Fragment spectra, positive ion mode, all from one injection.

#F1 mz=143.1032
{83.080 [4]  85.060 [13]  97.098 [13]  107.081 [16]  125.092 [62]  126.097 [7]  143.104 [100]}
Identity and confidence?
Tentative composition C6H16NaO2+. Another ion of the same compound would help confirm this. (p = 0.78). Observed at 93 s.

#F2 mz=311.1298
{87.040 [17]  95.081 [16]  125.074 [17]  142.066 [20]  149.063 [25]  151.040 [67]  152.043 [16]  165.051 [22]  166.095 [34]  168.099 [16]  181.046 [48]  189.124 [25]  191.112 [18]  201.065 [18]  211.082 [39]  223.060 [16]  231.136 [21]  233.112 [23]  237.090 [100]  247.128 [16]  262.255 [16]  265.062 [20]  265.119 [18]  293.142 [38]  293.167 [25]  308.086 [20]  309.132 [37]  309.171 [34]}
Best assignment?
Tentative composition C19H19O4+. This scan alone may not settle the call. Observed at 157 s.

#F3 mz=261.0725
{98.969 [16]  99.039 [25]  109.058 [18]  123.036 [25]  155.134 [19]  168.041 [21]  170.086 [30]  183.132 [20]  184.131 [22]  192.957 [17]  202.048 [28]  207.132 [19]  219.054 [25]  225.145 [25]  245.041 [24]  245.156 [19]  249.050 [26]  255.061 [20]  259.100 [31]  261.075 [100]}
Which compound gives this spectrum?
Tentative composition C12H14NaO5+. Another ion of the same compound would help confirm this. Observed at 167 s.

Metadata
Species: Homo sapiens
Acquired on: maXis
Sample: material: skin; clinical group: healthy
Study: DrugMetabolism
Keywords: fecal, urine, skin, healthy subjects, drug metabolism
